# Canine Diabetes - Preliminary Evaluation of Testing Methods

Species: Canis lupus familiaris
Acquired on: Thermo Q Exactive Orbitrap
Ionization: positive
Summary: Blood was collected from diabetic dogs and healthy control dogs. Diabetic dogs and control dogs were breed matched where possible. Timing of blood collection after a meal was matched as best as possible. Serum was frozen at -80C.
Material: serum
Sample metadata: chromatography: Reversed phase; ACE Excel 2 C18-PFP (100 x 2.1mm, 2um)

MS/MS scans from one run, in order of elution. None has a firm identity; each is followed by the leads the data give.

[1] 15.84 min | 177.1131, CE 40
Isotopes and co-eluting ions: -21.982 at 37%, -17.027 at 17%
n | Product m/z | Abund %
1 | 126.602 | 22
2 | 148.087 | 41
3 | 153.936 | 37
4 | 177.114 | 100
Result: Composition C9H13N4+; not identified further. A better scan would help confirm this.

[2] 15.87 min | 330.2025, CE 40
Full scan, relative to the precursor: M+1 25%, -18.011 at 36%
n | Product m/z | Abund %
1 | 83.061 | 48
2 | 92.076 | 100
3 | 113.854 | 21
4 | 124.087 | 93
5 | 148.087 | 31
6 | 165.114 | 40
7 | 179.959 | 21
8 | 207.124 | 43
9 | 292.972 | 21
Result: No confident formula. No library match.

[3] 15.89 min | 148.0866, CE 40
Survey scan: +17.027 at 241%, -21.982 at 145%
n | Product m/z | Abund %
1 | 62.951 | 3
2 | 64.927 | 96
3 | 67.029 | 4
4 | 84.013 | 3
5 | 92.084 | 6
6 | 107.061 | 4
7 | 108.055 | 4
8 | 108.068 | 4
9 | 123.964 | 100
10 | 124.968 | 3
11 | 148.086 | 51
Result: Tentative composition C8H10N3+. Some main peaks are unassigned, so the spectrum may be mixed.

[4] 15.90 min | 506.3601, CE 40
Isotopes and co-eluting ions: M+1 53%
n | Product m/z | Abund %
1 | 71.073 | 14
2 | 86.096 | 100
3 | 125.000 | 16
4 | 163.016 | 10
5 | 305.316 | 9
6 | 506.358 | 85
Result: Tentative composition C26H53NO6P+.
Fragment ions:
  86.096: C5H12N+
  125.000: C2H6O4P+
  163.016: C5H8O4P+
  506.358: C26H53NO6P+ (precursor)

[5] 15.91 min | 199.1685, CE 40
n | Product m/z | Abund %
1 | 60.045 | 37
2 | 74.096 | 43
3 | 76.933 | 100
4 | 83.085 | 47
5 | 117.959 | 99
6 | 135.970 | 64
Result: C12H23O2+; most likely C12H22O2 as [M+H]+. No structure assigned. Some main peaks are unassigned, so the spectrum may be mixed.

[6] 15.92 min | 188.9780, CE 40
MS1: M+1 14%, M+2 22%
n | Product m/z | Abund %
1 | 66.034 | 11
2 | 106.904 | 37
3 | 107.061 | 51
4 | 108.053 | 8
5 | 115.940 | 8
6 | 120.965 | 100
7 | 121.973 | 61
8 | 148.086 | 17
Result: Likely inorganic or metal-containing ion.

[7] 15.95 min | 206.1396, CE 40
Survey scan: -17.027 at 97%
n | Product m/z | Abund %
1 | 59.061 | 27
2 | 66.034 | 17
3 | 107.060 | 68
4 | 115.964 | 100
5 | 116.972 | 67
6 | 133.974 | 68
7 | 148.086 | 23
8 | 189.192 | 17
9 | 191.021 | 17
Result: Composition C10H16N5+; not identified further. This ion alone may not settle the call. Some main peaks are unassigned, so the spectrum may be mixed.

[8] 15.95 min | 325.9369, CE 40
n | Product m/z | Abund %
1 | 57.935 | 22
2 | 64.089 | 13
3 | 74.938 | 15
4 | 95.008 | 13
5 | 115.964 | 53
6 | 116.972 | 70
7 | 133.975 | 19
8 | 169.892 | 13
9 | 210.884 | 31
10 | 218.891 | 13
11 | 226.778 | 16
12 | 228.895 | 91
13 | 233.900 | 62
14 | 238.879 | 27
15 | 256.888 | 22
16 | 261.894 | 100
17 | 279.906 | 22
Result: Likely inorganic or metal-containing ion.

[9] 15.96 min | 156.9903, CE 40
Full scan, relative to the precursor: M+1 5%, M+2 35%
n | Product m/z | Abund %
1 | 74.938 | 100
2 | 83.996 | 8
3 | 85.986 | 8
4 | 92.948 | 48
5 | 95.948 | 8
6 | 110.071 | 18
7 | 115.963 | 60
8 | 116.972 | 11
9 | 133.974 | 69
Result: Likely inorganic or metal-containing ion.

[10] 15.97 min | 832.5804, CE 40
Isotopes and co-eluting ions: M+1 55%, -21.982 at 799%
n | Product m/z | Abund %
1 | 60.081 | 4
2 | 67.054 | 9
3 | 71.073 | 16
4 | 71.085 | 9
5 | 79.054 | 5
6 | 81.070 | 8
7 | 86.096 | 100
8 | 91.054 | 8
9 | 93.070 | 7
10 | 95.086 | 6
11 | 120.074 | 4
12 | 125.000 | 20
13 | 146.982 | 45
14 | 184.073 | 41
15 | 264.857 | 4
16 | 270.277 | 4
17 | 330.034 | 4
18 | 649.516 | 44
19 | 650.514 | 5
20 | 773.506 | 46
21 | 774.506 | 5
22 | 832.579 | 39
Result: Tentative composition C46H84NNaO8P+.
Fragment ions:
  60.081: C3H10N+
  67.054: C5H7+
  71.085: C5H11+
  79.054: C6H7+
  81.070: C6H9+
  86.096: C5H12N+
  91.054: C7H7+
  93.070: C7H9+
  95.086: C7H11+
  146.982: C2H5NaO4P+
  774.506: C42H74NNaO8P+ (loss of C4H10)
  832.579: C46H84NNaO8P+ (precursor)

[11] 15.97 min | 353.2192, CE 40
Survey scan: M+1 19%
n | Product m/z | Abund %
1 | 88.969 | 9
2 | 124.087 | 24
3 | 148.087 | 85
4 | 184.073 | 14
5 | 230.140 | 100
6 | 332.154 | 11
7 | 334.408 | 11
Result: No confident formula. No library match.

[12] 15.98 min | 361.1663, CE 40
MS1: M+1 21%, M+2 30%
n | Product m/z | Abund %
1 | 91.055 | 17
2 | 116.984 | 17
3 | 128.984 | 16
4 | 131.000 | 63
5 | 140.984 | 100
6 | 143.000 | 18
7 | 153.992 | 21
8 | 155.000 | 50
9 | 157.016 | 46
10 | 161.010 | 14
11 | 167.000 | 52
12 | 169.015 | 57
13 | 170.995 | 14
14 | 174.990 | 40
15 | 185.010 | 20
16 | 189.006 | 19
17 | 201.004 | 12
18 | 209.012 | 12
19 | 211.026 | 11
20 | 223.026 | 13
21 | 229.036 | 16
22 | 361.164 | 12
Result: Reads as nickel adduct ion (NiC17H34NOCl+).

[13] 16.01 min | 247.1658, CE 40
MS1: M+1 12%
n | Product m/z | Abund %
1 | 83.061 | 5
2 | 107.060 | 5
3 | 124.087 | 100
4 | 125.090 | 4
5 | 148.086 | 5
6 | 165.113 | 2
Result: Tentative composition C12H19N6+.
Fragment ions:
  83.061: C4H7N2+
  107.060: C6H7N2+
  124.087: C6H10N3+
  148.086: C8H10N3+ (loss of C4H9N3)

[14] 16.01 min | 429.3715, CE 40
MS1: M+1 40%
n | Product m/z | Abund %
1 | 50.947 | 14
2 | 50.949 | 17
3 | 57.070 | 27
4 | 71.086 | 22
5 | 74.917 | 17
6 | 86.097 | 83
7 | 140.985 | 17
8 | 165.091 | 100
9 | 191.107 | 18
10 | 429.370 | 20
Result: No confident formula. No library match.

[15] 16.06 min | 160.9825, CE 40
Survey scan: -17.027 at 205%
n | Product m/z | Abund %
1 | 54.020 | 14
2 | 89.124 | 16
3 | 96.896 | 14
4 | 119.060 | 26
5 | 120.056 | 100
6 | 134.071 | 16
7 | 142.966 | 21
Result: No confident formula. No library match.

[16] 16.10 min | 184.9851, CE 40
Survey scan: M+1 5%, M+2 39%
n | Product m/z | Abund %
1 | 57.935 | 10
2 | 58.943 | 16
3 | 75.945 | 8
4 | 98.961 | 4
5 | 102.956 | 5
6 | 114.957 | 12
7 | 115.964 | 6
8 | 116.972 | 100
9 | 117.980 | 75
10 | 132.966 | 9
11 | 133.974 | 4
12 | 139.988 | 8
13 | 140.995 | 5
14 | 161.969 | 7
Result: Likely inorganic or metal-containing ion.

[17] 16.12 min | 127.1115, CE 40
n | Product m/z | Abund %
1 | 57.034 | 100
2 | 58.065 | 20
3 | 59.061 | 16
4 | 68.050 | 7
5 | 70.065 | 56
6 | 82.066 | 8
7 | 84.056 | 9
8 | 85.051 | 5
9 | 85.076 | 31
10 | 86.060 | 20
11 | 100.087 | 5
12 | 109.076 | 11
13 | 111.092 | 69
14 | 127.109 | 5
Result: No confident formula. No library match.

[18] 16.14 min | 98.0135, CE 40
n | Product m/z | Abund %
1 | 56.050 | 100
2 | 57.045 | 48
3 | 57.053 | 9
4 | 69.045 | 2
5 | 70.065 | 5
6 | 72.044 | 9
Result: No confident formula. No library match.

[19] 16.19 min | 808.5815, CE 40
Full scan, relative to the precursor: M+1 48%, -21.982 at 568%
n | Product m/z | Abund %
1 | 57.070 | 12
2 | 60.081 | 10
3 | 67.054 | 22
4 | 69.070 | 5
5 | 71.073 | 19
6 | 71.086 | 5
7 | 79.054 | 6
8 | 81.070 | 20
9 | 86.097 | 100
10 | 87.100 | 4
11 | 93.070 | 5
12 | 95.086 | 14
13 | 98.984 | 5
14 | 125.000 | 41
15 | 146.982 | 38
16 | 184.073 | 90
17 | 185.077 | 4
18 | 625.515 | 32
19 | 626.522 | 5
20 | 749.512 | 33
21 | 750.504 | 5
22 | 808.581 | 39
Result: Tentative composition C44H84NNaO8P+.
Fragment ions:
  57.070: C4H9+
  60.081: C3H10N+
  67.054: C5H7+
  69.070: C5H9+
  71.086: C5H11+
  79.054: C6H7+
  81.070: C6H9+
  86.097: C5H12N+
  93.070: C7H9+
  95.086: C7H11+
  146.982: C2H5NaO4P+
  750.504: C40H74NNaO8P+ (loss of C4H10)
  808.581: C44H84NNaO8P+ (precursor)

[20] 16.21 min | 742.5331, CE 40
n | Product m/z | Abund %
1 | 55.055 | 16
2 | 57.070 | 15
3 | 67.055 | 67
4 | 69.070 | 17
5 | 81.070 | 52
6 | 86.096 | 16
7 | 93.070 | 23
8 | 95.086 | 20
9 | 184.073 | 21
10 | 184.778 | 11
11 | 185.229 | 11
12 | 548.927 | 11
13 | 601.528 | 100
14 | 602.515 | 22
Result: Formula candidates: C39H78NNaO8P+ (86% of fragment height). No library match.

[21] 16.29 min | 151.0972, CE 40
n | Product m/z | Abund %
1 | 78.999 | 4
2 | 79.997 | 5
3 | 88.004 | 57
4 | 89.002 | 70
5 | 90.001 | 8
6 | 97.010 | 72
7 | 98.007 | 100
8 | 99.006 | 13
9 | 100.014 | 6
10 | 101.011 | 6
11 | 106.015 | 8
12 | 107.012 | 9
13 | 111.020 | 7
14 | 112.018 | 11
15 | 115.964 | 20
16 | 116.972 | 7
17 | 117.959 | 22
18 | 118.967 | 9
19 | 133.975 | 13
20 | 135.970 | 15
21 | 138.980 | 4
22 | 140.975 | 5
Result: Tentative composition C7H11N4+. This ion alone may not settle the call. Some main peaks are unassigned, so the spectrum may be mixed. The spectrum may be mixed.

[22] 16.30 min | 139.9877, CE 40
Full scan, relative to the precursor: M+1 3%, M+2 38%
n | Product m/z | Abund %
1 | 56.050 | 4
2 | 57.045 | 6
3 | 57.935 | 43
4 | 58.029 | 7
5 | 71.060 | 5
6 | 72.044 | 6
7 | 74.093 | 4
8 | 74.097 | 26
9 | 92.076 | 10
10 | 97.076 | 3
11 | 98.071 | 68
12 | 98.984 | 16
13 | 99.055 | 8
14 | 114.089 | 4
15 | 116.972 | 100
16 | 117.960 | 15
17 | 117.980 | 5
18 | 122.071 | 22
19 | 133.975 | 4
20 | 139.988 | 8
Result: No confident formula. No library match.
